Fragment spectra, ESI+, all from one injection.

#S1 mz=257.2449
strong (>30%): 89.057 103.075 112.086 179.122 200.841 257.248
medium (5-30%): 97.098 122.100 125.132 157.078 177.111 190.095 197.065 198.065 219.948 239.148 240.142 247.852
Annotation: Tentative composition C16H33O2+. This scan alone may not settle the call. Much of the strong signal is not assigned to this ion. Observed at 0.9 min.

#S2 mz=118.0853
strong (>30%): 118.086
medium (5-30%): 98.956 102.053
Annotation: Tentative composition C5H12NO2+. Observed at 1.0 min.

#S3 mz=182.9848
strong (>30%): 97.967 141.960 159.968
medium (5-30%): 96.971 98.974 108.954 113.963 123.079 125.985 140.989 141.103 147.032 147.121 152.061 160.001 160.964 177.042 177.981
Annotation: Reads as inorganic or metal-containing ion. This scan alone may not settle the call. Confidence 0.78. Observed at 1.0 min.

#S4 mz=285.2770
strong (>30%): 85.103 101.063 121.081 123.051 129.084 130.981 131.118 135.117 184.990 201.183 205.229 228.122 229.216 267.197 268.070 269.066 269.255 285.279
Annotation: Tentative composition C18H37O2+. This scan alone may not settle the call. Much of the strong signal is not assigned to this ion. Observed at 1.0 min.

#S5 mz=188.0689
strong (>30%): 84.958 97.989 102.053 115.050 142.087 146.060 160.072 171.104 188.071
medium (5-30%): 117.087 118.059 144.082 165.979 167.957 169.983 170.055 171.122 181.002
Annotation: Composition C11H10NO2+; not identified further. This scan alone may not settle the call. Much of the strong signal is not assigned to this ion. Observed at 1.1 min.

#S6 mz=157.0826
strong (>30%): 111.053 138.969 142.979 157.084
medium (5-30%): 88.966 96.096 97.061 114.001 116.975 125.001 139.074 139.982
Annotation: Tentative composition C6H14NaO3+. Another ion of the same compound would help confirm this. Much of the strong signal is not assigned to this ion. Observed at 1.1 min.

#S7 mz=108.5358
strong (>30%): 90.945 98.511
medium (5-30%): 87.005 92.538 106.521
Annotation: Reads as inorganic or metal-containing ion. This scan alone may not settle the call. Confidence 0.74. Observed at 1.3 min.

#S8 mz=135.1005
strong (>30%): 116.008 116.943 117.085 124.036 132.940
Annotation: Tentative composition C6H15O3+. This scan alone may not settle the call. Much of the strong signal is not assigned to this ion. Observed at 1.3 min.

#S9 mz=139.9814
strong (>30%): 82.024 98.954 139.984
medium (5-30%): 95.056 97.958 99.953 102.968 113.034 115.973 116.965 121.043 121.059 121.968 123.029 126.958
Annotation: Reads as inorganic or metal-containing ion. This scan alone may not settle the call. Confidence 0.76. Observed at 1.3 min.

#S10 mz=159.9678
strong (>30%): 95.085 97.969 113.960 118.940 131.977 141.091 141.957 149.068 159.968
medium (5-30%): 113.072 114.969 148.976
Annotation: Reads as inorganic or metal-containing ion. This scan alone may not settle the call. Confidence 0.66. Observed at 1.3 min.

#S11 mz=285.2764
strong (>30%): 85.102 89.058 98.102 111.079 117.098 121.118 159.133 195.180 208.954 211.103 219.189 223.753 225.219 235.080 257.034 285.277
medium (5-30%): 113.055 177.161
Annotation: Tentative composition C18H37O2+. This scan alone may not settle the call. Much of the strong signal is not assigned to this ion. Observed at 1.6 min.

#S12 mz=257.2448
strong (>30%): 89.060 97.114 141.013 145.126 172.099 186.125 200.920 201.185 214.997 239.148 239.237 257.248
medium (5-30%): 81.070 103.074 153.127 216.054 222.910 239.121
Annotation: Formula: undetermined. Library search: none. Observed at 1.6 min.

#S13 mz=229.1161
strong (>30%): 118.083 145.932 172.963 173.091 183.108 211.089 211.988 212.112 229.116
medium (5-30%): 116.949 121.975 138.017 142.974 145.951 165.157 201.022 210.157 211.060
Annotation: Composition C10H17N2O4+; not identified further. This scan alone may not settle the call. Much of the strong signal is not assigned to this ion. Observed at 1.7 min.

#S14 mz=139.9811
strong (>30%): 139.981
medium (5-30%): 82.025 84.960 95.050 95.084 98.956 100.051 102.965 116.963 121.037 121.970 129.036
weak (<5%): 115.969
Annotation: Reads as inorganic or metal-containing ion. This scan alone may not settle the call. Confidence 0.73. Observed at 1.7 min.

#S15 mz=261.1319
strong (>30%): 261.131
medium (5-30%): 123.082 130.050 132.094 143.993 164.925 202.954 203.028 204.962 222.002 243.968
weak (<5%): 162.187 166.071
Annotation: Composition C10H22NaO6+; not identified further. Another ion of the same compound would help confirm this. Observed at 1.9 min.

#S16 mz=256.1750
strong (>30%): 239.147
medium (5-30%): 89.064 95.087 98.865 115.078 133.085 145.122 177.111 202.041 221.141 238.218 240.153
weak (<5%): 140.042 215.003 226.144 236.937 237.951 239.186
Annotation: Likely pentaethylene glycol, OCCOCCOCCOCCOCCO (C10H22O6, [M+NH4]+). This scan alone may not settle the call. Confidence 0.82. Observed at 2.0 min.
Candidates for C10H22O6 [M+NH4]+, with the chance of each: pentaethylene glycol, OCCOCCOCCOCCOCCO (0.82); other (0.18)
Peak assignments: 133.085 C6H13O3+ (piece *CCOCCOCCO); 145.122 C8H17O2+; 177.111 C8H17O4+ (piece *CCOCCOCCOCCO); 239.147 C10H23O6+ (NH3 lost)

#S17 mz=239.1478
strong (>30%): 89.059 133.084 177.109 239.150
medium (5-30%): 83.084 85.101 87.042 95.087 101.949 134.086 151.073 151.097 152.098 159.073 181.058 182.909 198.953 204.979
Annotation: [M+H]+ of C10H22O6; a weak lead is pentaethylene glycol, OCCOCCOCCOCCOCCO or something close to it. Observed at 2.0 min.

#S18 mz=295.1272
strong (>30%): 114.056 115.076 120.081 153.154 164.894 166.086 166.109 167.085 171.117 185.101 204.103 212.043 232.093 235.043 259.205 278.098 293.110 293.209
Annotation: Mass differences fit NH3 to 278.098. By mass alone: 120.081 C8H10N+. Commonly read as 120.081 (phenylalanine immonium), though other structures fit. Formula: undetermined. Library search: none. Observed at 2.1 min.

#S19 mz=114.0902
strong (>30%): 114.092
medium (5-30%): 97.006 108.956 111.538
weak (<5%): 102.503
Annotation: Composition C6H12NO+; not identified further. This scan alone may not settle the call. Observed at 2.1 min.

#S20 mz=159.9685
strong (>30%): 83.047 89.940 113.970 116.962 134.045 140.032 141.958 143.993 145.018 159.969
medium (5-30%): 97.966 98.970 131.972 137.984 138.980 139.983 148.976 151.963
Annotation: Mass differences fit H2O to 141.958, CO to 131.972, HNCO to 116.962. Formula: undetermined. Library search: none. Observed at 2.1 min.

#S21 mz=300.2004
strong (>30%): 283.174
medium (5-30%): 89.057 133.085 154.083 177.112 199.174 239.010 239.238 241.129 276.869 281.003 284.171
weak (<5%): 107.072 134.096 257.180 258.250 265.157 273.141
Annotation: Likely Hexaethylene glycol, OCCOCCOCCOCCOCCOCCO (C12H26O7, [M+NH4]+). Class: Organooxygen compounds. This scan alone may not settle the call. Confidence 0.86. Observed at 2.1 min.
Candidates for C12H26O7 [M+NH4]+, with the chance of each: Hexaethylene glycol, OCCOCCOCCOCCOCCOCCO (0.86); other (0.14)
Peak assignments: 107.072 C4H11O3+ (piece *OCCOCCO); 133.085 C6H13O3+ (piece *CCOCCOCCO); 241.129 C9H21O7+ (C3H9N lost); 283.174 C12H27O7+ (NH3 lost); 284.171 C11H26NO7+ (CH4 lost)

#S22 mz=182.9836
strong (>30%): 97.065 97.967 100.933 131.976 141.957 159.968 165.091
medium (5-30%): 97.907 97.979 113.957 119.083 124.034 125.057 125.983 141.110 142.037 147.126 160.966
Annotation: Reads as inorganic or metal-containing ion. This scan alone may not settle the call. Confidence 0.74. Observed at 2.1 min.

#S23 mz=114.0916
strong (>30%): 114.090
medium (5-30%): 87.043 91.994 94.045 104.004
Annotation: Tentative composition C6H12NO+. Observed at 2.1 min.

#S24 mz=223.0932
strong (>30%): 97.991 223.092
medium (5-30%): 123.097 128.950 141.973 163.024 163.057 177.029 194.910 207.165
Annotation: Tentative composition C10H16NaO4+. Another ion of the same compound would help confirm this. Much of the strong signal is not assigned to this ion. Observed at 2.1 min.

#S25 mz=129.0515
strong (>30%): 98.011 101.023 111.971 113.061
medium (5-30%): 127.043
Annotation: Formula: undetermined. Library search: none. Observed at 2.1 min.

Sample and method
Species: Homo sapiens
Mass spectrometer: maXis
Sample metadata: treatment: personal products before study; time: week 0; clinical group: healthy; material: skin swab, Arm; method: C18 positive ESI, maXis Q-TOF
Project: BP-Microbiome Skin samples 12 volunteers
